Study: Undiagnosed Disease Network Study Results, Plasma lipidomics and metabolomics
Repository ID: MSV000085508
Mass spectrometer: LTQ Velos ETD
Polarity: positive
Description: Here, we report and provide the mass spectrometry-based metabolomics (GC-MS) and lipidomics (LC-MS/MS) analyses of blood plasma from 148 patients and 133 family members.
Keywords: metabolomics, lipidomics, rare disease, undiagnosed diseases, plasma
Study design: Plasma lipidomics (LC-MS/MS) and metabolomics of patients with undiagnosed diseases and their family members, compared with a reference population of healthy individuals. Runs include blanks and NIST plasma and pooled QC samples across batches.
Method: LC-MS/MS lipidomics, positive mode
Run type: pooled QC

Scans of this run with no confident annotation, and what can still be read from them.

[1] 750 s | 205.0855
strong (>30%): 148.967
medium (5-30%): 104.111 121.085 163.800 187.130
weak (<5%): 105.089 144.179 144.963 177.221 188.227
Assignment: Best ion formula, uncertain: C12H13O3+. This scan alone may not settle the call. Much of the strong signal is not assigned to this ion.

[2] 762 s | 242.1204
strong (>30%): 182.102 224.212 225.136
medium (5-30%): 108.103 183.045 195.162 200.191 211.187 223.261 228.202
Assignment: Best ion formula, uncertain: C12H20NO2S+. This scan alone may not settle the call. Much of the strong signal is not assigned to this ion.

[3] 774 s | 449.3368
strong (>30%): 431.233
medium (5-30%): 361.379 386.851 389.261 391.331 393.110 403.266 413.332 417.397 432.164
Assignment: Best ion formula, uncertain: C26H45N2O4+. This scan alone may not settle the call. Much of the strong signal is not assigned to this ion.

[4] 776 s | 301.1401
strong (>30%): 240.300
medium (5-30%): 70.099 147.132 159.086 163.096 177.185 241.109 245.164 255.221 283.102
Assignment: Ion formula C16H22NaO4+; adduct and structure open. Another ion of the same compound would help confirm this.

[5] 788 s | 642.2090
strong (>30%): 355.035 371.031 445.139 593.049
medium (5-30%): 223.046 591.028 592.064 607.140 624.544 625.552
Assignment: Likely siloxane background ion. This scan alone may not settle the call. (p = 0.93)

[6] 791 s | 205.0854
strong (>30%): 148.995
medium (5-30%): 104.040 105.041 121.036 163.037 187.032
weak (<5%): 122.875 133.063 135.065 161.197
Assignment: Best ion formula, uncertain: C12H13O3+. This scan alone may not settle the call. Much of the strong signal is not assigned to this ion.

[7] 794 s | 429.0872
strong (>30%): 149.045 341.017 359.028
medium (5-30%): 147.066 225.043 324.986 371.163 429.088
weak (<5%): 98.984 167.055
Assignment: Likely siloxane background ion. (p = 0.95)

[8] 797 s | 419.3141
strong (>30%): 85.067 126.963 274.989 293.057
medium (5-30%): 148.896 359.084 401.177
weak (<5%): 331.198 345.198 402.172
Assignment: Ion formula C26H43O4+; adduct and structure open. This scan alone may not settle the call. Much of the strong signal is not assigned to this ion.

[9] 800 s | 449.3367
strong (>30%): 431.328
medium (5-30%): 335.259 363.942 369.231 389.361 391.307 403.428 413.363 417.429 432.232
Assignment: Best ion formula, uncertain: C26H45N2O4+. (p = 0.80).
Annotated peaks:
m/z 431.328 C26H43N2O3+
m/z 335.259 C21H35O3+

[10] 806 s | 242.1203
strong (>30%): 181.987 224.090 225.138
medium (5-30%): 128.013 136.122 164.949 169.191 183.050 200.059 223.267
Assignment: Best ion formula, uncertain: C12H20NO2S+. This scan alone may not settle the call. Much of the strong signal is not assigned to this ion.

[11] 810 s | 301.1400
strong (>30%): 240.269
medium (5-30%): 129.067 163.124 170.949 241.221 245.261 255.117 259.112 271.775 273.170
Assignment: Ion formula C16H22NaO4+; adduct and structure open. Another ion of the same compound would help confirm this.

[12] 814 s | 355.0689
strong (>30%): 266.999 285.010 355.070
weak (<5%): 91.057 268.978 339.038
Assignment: Likely siloxane background ion. (p = 0.95)

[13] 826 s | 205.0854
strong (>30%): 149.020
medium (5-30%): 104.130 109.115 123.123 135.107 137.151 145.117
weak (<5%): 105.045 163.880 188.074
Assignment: Best ion formula, uncertain: C12H13O3+. This scan alone may not settle the call. Much of the strong signal is not assigned to this ion.

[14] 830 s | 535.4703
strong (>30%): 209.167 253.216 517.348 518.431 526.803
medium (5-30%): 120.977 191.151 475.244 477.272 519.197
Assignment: Ion formula C34H63O4+; adduct and structure open. This scan alone may not settle the call. Much of the strong signal is not assigned to this ion.

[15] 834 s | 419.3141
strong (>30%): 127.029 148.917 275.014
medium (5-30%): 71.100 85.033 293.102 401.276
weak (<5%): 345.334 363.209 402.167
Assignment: Ion formula C26H43O4+; adduct and structure open. This scan alone may not settle the call. Much of the strong signal is not assigned to this ion.

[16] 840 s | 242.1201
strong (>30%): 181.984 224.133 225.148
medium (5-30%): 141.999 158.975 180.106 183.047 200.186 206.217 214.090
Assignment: Best ion formula, uncertain: C12H20NO2S+. This scan alone may not settle the call. Much of the strong signal is not assigned to this ion.

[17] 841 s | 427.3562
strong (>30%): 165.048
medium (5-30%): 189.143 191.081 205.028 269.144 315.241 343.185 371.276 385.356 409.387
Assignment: Ion formula C29H47O2+; adduct and structure open. This scan alone may not settle the call. Much of the strong signal is not assigned to this ion.

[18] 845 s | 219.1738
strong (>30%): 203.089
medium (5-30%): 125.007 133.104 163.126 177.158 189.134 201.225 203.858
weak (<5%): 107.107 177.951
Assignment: Best ion formula, uncertain: C15H23O+. This scan alone may not settle the call. Much of the strong signal is not assigned to this ion.

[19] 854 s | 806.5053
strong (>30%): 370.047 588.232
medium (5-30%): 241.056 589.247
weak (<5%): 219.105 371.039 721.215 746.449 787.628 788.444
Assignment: Best ion formula, uncertain: C48H69N3NaO6+. This scan alone may not settle the call. Much of the strong signal is not assigned to this ion.

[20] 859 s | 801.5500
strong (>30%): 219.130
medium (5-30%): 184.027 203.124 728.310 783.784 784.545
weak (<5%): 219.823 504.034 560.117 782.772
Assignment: Best ion formula, uncertain: C48H73N4O6+. This scan alone may not settle the call. Much of the strong signal is not assigned to this ion.

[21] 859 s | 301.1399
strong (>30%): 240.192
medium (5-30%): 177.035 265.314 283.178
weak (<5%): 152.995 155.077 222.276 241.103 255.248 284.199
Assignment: Best ion formula, uncertain: C16H22NaO4+. This scan alone may not settle the call.

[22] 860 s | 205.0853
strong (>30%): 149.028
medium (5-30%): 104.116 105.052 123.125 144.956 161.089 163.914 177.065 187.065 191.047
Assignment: Best ion formula, uncertain: C12H13O3+. This scan alone may not settle the call. Much of the strong signal is not assigned to this ion.

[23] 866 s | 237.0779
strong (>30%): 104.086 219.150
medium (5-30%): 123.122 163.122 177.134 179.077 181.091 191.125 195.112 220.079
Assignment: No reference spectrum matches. No confident formula.

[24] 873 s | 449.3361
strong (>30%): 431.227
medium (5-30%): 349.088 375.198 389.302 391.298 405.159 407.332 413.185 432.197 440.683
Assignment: Best ion formula, uncertain: C26H45N2O4+. This scan alone may not settle the call. Much of the strong signal is not assigned to this ion.

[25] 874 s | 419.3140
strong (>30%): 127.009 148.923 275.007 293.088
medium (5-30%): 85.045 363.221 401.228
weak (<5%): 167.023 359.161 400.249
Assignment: Ion formula C26H43O4+; adduct and structure open. This scan alone may not settle the call. Much of the strong signal is not assigned to this ion.

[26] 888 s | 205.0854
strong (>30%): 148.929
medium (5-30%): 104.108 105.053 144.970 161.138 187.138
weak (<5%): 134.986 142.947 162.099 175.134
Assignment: Best ion formula, uncertain: C12H13O3+. This scan alone may not settle the call. Much of the strong signal is not assigned to this ion.

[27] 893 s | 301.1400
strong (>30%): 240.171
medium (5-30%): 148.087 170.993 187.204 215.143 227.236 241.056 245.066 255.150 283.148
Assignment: Ion formula C16H22NaO4+; adduct and structure open. Another ion of the same compound would help confirm this.

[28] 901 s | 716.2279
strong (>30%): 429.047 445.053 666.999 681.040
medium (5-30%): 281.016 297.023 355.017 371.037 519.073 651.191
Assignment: Likely siloxane background ion. This scan alone may not settle the call. (p = 0.93)

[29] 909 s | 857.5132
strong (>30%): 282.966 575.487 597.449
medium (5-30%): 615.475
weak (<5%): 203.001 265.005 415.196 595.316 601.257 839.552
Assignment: Ion formula C43H79NaO13P+; adduct and structure open. Class: Glycerophospholipids. This scan alone may not settle the call. (p = 0.97).
Annotated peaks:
m/z 575.487 C33H67O7+

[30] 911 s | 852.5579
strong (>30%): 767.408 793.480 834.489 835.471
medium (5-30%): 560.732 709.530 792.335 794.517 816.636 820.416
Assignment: Best ion formula, uncertain: C43H83NO13P+. Another ion of the same compound would help confirm this.

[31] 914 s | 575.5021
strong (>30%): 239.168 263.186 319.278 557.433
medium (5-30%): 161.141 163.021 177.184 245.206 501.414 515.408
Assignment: Best ion formula, uncertain: C37H67O4+. This scan alone may not settle the call. Much of the strong signal is not assigned to this ion.

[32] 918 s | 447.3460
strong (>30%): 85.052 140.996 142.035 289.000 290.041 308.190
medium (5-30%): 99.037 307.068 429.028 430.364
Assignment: Best ion formula, uncertain: C28H47O4+. This scan alone may not settle the call. Much of the strong signal is not assigned to this ion.

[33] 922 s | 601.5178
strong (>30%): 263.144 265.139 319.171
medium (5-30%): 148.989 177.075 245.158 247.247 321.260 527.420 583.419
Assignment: Best ion formula, uncertain: C39H69O4+. This scan alone may not settle the call.

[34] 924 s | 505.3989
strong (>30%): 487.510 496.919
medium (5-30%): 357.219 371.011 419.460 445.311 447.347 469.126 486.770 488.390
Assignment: Best ion formula, uncertain: C30H53N2O4+. This scan alone may not settle the call. Much of the strong signal is not assigned to this ion.
